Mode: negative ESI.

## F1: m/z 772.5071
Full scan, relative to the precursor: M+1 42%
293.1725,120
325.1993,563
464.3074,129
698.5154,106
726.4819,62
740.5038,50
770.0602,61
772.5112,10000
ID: [M-H]- of C41H76NO10P; a weak lead is CCCCCCCCCCCCCCCCC=COCC(COP(=O)(O)OCCN)OC(=O)CC=CCC1C(O)CC(O)C1C=CC(O)CCCCC or something close to it. Retention 2.3 min. Energy setting: 30.
Possible structures for C41H76NO10P [M-H]- (probability): CCCCCCCCCCCCCCCCC=COCC(COP(=O)(O)OCCN)OC(=O)CC=CCC1C(O)CC(O)C1C=CC(O)CCCCC (39%) | CCCCCCCCCCCCCCCCC=COC(COC(=O)CC=CCC1C(O)CC(O)C1C=CC(O)CCCCC)COP(=O)(O)OCCN (27%) | something else (34%)
Peaks: 293.1725 C17H25O4- | 325.1993 C18H29O5- | 698.5154 C39H73NO7P- (C2H2O3 lost) | 772.5112 C41H75NO10P- (precursor)

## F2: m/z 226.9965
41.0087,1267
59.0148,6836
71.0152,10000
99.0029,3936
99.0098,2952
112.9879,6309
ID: By mass alone: 99.0098 C4H3O3-, 71.0152 C3H3O2-, 59.0148 C2H3O2-. Retention 2.4 min. Energy setting: 30.

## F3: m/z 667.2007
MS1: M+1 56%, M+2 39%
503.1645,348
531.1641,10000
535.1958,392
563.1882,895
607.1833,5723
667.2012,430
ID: Ion formula probably C34H35O14-. Retention 2.4 min. Energy setting: 30.
Peaks: 531.1641 C30H27O9- | 563.1882 C31H31O10- | 607.1833 C32H31O12- (C2H4O2 lost) | 667.2012 C34H35O14- (precursor)

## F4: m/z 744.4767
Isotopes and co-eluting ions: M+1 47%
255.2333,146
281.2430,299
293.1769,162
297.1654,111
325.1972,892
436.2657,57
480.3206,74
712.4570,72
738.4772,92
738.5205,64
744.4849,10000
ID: Ion formula probably C39H71NO10P-. A better scan would help confirm this. Retention 2.4 min. Energy setting: 30.
Possible structures for C39H72NO10P [M-H]- (probability): CCCCCCCCCCCCCCC=COC(COC(=O)CC=CCC1C(O)CC(O)C1C=CC(O)CCCCC)COP(=O)(O)OCCN (27%) | CCCCCCCCCCCCCCC=COCC(COP(=O)(O)OCCN)OC(=O)CC=CCC1C(O)CC(O)C1C=CC(O)CCCCC (6%) | something else (67%)
Peaks: 255.2333 C16H31O2- | 293.1769 C17H25O4- | 297.1654 C23H21- | 325.1972 C25H25- | 712.4570 C38H67NO9P- (CH4O lost) | 744.4849 C39H71NO10P- (precursor)

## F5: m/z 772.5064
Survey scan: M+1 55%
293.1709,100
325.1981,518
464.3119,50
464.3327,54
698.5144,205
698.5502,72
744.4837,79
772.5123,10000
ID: Mass differences fit C2H4 to 744.4837, C2H2O3 to 698.5144. Retention 2.4 min. Energy setting: 30.

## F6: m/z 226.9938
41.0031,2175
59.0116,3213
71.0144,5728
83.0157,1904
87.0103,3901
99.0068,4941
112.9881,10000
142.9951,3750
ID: By mass alone: 41.0031 C2HO-. Retention 2.4 min. Energy setting: 30.

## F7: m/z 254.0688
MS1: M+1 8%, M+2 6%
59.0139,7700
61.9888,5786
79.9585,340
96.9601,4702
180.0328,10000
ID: Ion formula probably C8H16NO6S-. Another ion of the same compound would help confirm this. Retention 2.4 min. Energy setting: 30.
Peaks: 59.0139 C2H3O2- | 96.9601 HO4S- | 180.0328 C5H10NO4S- (C3H6O2 lost)

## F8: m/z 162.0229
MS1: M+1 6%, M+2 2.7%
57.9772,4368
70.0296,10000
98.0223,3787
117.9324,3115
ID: Ion C5H8NO3S-, likely [M-H]- of C5H9NO3S; structure open. Retention 2.4 min. Energy setting: 30.
Peaks: 57.9772 CNS- | 70.0296 C3H4NO- (C2H4O2S lost)

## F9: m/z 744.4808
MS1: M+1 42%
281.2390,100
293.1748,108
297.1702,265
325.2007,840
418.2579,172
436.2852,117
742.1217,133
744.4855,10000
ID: Ion C39H71NO10P-, likely [M-H]- of C39H72NO10P; structure open. A better scan would help confirm this. Retention 2.4 min. Energy setting: 30.
Possible structures for C39H72NO10P [M-H]- (probability): CCCCCCCCCCCCCCC=COCC(COP(=O)(O)OCCN)OC(=O)CC=CCC1C(O)CC(O)C1C=CC(O)CCCCC (33%) | CCCCCCCCCCCCCCC=COC(COC(=O)CC=CCC1C(O)CC(O)C1C=CC(O)CCCCC)COP(=O)(O)OCCN (30%) | something else (37%)
Peaks: 293.1748 C17H25O4- | 297.1702 C16H25O5- | 325.2007 C18H29O5- | 436.2852 C21H43NO6P- | 744.4855 C39H71NO10P- (precursor)

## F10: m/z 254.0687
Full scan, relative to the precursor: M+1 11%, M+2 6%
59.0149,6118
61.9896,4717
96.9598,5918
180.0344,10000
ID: Ion formula probably C8H16NO6S-. Another ion of the same compound would help confirm this. Retention 2.4 min. Energy setting: 30.
Peaks: 59.0149 C2H3O2- | 96.9598 HO4S- | 180.0344 C5H10NO4S- (C3H6O2 lost)

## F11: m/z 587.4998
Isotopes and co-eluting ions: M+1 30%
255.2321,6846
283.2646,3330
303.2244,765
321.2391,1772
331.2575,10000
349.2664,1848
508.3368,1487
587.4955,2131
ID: Ion formula probably C38H67O4-. A better scan would help confirm this. Retention 2.4 min. Energy setting: 30.

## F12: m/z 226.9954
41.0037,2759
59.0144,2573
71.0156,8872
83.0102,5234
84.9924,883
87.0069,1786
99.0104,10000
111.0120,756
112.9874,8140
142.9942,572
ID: Ion formula probably C6H8ClO7-. Another ion of the same compound would help confirm this. Retention 2.4 min. Energy setting: 30.
Peaks: 41.0037 C2HO- | 59.0144 C2H3O2- | 71.0156 C3H3O2- | 84.9924 C3HO3- | 87.0069 C3H3O3- | 99.0104 C4H3O3- | 112.9874 C4HO4-

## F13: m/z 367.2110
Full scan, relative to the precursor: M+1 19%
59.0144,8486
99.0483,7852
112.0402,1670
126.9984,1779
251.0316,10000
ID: Ion formula probably C20H31O6-. Some main peaks are unassigned, so the spectrum may be mixed. Retention 2.5 min. Energy setting: 30.

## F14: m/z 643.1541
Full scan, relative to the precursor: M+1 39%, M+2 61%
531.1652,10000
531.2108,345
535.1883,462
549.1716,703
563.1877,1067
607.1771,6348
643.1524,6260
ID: Tentative formulas, best first: C32H32ClO12-, score 0.16. Mass differences fit HCl to 607.1771, HPO3 to 563.1877. Retention 2.5 min. Energy setting: 30.

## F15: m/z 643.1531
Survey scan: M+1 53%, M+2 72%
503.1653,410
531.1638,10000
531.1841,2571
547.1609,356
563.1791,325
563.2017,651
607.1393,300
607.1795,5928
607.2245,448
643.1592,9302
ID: Tentative formulas, best first: C32H32ClO12-, score 0.15; C27H32ClN2O14-, score 0.11. Mass differences fit HCl to 607.1795. Retention 2.5 min. Energy setting: 30.

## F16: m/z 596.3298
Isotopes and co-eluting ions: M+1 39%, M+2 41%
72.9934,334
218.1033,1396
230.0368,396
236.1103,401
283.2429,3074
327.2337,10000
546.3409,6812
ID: [M+Cl]- of C32H51NO7; a weak lead is LDGCC 22:6, CCC=CCC=CCC=CCC=CCC=CCC=CCCC(=O)OCC(O)COC(OCC[N+](C)(C)C)C(=O)[O-] or something close to it. Retention 2.5 min. Energy setting: 30.
Peaks: 218.1033 C9H16NO5- | 236.1103 C16H14NO- | 283.2429 C21H31- | 327.2337 C22H31O2- | 546.3409 C31H48NO7- (CH3Cl lost)

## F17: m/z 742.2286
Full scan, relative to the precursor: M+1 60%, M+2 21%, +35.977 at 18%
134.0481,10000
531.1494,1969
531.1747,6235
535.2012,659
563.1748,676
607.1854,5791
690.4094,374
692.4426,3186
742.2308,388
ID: Tentative formulas, best first: C29H45NO19P-, score 0.53. If right, neutral C29H46NO19P, [M-H]-. Retention 2.5 min. Energy setting: 30.

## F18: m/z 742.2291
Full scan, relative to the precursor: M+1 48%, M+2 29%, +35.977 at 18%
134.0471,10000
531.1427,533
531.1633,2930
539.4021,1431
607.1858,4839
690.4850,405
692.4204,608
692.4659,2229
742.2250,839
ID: Tentative formulas, best first: C36H40NO16-, score 0.19. Retention 2.5 min. Energy setting: 30.

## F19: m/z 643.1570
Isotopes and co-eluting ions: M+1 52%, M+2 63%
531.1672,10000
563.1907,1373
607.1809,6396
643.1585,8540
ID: Mass differences fit HCl to 607.1809, HPO3 to 563.1907. Retention 2.5 min. Energy setting: 30.

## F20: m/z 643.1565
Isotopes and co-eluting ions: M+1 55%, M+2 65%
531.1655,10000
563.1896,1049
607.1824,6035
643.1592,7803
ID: Tentative formulas, best first: C25H36ClO17-, score 0.09. Mass differences fit HCl to 607.1824, HPO3 to 563.1896. Retention 2.5 min. Energy setting: 30.

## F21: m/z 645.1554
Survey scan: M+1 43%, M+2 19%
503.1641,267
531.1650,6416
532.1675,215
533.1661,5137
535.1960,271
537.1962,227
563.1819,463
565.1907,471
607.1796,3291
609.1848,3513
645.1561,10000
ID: Tentative formulas, best first: C40H28ClF2O4-, score 0.16. Mass differences fit HCl to 609.1848. Retention 2.5 min. Energy setting: 30.

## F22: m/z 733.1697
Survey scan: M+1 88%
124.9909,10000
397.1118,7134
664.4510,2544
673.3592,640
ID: Unknown. Retention 2.5 min. Energy setting: 30.

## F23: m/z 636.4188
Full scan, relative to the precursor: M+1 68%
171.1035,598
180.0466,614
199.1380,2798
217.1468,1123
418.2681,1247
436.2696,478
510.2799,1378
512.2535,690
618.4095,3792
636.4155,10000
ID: Tentative formulas, best first: C32H63NO9P-, score 0.44; C39H58NO6-, score 0.24; C34H58N3O8-, score 0.21. Mass differences fit H2O to 618.4095. Retention 2.6 min. Energy setting: 30.

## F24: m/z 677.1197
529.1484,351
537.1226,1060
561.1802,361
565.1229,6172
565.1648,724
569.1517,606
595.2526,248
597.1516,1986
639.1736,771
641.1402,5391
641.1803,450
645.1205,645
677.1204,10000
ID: Mass differences fit HCl to 641.1402, HPO3 to 597.1516. Retention 2.6 min. Energy setting: 30.

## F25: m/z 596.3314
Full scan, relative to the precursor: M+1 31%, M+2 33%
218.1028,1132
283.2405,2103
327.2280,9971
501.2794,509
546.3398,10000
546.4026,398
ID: [M+Cl]- of C32H51NO7; a weak lead is LDGCC 22:6, CCC=CCC=CCC=CCC=CCC=CCC=CCCC(=O)OCC(O)COC(OCC[N+](C)(C)C)C(=O)[O-] or something close to it. Retention 2.6 min. Energy setting: 30.
Peaks: 218.1028 C9H16NO5- | 283.2405 C21H31- | 501.2794 C30H42ClO4- (C2H9NO3 lost)

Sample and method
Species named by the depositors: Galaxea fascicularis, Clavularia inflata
Mass spectrometer: ABI Sciex 6600 TripleTOF
This injection: treatment: control (27 °C); material: whole coral holobiont; time: 72 h; method: HILIC, negative mode; chromatography: HILIC; ACQUITY UPLC BEH Amide (100 x 2.1mm,1.7um)
Project: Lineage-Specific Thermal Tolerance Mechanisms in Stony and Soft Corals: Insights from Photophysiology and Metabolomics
